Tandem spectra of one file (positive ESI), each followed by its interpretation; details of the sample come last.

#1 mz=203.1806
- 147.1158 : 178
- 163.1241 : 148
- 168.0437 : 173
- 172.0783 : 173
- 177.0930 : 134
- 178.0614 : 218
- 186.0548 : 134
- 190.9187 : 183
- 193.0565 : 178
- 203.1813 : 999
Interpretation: No confident match or formula. Elutes at 9.2 min.

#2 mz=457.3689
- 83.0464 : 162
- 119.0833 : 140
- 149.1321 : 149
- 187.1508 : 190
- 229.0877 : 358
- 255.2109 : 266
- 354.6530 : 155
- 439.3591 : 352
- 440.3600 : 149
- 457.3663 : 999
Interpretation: Ion formula C30H49O3+; adduct and structure open. Elutes at 9.5 min.

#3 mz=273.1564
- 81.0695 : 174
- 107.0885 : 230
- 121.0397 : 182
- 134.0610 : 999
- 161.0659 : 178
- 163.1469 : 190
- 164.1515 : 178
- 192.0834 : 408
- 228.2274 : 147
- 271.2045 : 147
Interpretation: Unassigned. Elutes at 9.7 min.

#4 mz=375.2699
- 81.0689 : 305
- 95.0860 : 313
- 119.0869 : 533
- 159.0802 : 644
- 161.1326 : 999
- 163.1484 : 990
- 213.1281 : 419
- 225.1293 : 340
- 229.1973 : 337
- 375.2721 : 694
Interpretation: By mass alone: 163.1484 C12H19+, 161.1326 C12H17+, 95.0860 C7H11+. Elutes at 9.9 min.

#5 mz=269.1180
- 105.0410 : 46
- 131.0491 : 229 <C9H7O+>
- 133.0627 : 46
- 162.1443 : 78
- 171.0352 : 50
- 177.0527 : 64
- 189.0559 : 737 <C11H9O3+>
- 194.1464 : 57
- 203.0705 : 54 <C12H11O3+>
- 269.1175 : 999 <C17H17O3+ precursor>
Interpretation: Best ion formula, uncertain: C17H17O3+. Confidence 0.71. Elutes at 9.9 min.

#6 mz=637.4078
- 121.0265 : 38 <C5H6NaO2+>
- 135.0811 : 28 <C9H11O+>
- 243.1015 : 28 <C15H15O3+>
- 337.1159 : 30
- 338.1030 : 74
- 465.3310 : 29
- 577.3478 : 35
- 577.3878 : 213 <C35H54NaO5+>
- 578.3921 : 89
- 637.4080 : 999 <C37H58NaO7+ precursor>
Interpretation: Best ion formula, uncertain: C37H58NaO7+. A better scan would help confirm this. Confidence 0.74. Elutes at 10.5 min.

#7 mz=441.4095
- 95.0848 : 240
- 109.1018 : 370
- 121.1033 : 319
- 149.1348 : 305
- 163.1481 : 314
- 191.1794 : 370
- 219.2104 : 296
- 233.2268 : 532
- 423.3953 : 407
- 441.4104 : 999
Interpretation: Best ion formula, uncertain: C31H53O+. Elutes at 11.0 min.

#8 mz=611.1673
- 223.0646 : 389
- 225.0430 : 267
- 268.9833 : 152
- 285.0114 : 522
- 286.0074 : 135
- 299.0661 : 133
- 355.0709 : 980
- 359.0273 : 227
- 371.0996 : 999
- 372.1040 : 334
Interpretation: Likely siloxane background ion. A better scan would help confirm this. Confidence 0.93. Elutes at 11.2 min.

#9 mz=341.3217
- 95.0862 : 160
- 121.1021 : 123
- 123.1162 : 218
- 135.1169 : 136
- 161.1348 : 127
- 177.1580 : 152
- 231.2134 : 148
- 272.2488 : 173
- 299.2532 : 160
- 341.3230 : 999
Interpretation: By mass alone: 135.1169 C10H15+, 95.0862 C7H11+. Elutes at 11.3 min.

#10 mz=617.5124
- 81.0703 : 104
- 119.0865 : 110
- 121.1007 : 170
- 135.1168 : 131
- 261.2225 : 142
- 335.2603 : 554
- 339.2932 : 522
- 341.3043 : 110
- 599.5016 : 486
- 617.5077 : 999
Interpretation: Precursor loses H2O to 599.5016. By mass alone: 135.1168 C10H15+, 81.0703 C6H9+. Elutes at 12.3 min.

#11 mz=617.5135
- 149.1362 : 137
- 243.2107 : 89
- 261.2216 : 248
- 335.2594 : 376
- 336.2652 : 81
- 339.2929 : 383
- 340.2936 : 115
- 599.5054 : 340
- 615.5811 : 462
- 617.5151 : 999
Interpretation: Best ion formula, uncertain: C37H70NaO5+. Elutes at 13.0 min.

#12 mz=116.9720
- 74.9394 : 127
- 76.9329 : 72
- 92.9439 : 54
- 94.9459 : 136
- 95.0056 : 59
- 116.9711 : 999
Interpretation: Likely inorganic or metal-containing ion. Confidence 0.80. Elutes at 14.2 min.

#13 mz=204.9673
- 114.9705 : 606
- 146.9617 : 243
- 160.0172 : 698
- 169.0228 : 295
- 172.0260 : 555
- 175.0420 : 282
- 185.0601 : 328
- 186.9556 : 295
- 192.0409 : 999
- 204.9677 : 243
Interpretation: Precursor loses H2O to 186.9556. Elutes at 14.8 min.

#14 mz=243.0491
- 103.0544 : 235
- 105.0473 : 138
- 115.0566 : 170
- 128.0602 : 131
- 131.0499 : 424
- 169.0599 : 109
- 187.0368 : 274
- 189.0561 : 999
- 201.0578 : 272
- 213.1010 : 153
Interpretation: By mass alone: 103.0544 C8H7+. Elutes at 15.0 min.

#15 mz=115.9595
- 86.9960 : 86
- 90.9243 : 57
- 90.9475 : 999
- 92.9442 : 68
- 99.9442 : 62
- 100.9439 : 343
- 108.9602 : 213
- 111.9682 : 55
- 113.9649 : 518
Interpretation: Likely inorganic or metal-containing ion. Confidence 0.80. Elutes at 15.0 min.

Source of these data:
Organism or sample type: Citrus sinensis
MS platform: maXis 4G
Study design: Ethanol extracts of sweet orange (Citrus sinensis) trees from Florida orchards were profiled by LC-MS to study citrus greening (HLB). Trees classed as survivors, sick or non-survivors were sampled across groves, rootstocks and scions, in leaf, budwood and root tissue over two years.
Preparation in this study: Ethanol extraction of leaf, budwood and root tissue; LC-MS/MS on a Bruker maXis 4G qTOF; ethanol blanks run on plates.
Material: Roots
Extract: ethanol
Genotype: rootstock Sour Orange
Disease rating: 2
Health: Survivor
Strain: Parson Brown scion
Setting: orchard grove
Data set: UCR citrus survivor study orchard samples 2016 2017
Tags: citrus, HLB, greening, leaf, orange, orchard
